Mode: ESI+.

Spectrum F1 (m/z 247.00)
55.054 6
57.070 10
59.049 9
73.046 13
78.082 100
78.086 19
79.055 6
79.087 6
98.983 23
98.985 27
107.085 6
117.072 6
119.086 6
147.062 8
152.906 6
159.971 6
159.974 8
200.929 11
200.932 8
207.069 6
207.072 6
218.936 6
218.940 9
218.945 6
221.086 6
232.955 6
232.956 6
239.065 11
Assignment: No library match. Formula: undetermined. By mass alone: 55.054 C4H7+. Retention time: 9.1 min.

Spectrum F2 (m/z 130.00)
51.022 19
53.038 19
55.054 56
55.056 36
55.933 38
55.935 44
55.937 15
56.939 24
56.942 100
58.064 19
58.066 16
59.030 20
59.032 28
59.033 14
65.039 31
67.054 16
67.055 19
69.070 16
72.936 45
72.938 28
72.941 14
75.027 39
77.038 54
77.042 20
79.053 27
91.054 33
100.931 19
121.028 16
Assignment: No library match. Formula: undetermined. Retention time: 9.1 min.

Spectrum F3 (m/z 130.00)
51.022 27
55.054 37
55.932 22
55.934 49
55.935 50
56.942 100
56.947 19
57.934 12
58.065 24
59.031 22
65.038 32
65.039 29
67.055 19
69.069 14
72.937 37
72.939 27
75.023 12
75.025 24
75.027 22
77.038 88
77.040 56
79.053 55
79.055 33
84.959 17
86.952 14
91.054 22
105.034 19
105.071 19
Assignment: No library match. Formula: undetermined. Retention time: 9.2 min.

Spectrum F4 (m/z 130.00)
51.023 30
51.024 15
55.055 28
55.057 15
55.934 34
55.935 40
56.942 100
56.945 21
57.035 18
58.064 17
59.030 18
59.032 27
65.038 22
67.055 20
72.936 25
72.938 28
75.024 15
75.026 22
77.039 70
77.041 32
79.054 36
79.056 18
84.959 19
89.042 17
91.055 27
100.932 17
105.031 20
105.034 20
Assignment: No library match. Formula: undetermined. Retention time: 9.3 min.

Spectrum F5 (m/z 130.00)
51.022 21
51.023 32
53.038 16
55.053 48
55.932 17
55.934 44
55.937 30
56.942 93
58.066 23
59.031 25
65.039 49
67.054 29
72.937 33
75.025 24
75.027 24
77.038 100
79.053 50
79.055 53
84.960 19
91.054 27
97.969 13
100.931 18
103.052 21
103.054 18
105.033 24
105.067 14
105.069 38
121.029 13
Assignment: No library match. Formula: undetermined. Retention time: 9.2 min.

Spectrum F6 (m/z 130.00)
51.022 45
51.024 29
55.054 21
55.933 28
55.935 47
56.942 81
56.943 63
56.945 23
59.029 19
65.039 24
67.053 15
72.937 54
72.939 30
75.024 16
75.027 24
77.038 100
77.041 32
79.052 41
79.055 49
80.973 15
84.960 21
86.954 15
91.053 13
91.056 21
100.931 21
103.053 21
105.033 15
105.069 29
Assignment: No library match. Formula: undetermined. Retention time: 9.2 min.

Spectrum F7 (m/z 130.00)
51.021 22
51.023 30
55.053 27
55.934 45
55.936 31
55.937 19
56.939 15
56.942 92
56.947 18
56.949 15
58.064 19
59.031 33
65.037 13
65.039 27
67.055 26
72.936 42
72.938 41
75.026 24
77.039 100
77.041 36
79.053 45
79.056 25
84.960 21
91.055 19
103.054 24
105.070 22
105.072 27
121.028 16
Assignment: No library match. Formula: undetermined. Retention time: 9.2 min.

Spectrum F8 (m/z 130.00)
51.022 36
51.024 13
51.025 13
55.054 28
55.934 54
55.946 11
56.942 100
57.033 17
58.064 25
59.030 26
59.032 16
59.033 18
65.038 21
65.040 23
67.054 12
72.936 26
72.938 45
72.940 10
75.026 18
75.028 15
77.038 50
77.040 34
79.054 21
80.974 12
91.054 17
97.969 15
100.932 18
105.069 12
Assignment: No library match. Formula: undetermined. Retention time: 9.1 min.

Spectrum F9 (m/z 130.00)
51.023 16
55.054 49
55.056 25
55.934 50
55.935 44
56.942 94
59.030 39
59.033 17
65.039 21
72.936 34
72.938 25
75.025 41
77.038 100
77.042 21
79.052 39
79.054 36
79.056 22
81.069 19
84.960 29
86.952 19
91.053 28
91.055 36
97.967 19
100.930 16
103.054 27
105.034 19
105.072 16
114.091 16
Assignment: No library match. Formula: undetermined. Retention time: 9.3 min.

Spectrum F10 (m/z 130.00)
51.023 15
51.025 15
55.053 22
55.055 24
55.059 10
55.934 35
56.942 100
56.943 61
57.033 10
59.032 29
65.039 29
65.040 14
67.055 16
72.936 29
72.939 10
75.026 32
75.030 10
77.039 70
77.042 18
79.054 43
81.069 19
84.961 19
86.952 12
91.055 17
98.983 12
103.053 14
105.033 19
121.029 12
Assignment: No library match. Formula: undetermined. Retention time: 9.2 min.

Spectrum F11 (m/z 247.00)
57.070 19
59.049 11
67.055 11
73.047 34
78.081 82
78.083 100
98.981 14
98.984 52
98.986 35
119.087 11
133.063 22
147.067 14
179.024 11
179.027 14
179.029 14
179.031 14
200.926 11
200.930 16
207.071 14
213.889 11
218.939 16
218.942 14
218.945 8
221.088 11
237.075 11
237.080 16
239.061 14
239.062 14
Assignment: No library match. Formula: undetermined. By mass alone: 67.055 C5H7+. Retention time: 9.2 min.

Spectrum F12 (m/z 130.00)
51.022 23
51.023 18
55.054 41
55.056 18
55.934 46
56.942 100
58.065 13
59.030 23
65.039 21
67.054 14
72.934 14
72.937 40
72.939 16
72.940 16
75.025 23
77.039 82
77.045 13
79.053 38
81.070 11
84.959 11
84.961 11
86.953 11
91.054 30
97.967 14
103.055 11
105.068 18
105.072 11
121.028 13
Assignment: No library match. Formula: undetermined. Retention time: 9.2 min.

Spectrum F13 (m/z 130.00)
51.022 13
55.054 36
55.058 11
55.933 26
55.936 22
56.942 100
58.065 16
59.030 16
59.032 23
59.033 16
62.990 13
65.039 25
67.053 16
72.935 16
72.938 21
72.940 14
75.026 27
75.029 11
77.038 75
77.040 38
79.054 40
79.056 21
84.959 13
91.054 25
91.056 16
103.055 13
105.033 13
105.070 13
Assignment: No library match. Formula: undetermined. Retention time: 9.2 min.

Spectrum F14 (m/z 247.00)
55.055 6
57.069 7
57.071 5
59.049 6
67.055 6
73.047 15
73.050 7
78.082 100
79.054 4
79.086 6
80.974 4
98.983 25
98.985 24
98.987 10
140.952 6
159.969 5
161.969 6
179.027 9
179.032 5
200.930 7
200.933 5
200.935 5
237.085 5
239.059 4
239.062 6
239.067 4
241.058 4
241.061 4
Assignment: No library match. Formula: undetermined. By mass alone: 67.055 C5H7+. Retention time: 9.2 min.

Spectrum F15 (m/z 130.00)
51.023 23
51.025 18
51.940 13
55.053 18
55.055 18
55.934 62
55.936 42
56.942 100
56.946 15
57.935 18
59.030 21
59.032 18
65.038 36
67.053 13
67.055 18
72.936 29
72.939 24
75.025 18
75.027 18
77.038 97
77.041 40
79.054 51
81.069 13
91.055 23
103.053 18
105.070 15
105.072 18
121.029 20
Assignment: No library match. Formula: undetermined. Retention time: 9.2 min.

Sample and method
This injection: method: in-house method, reversed-phase LC-HRMS; run type: blank
Accession: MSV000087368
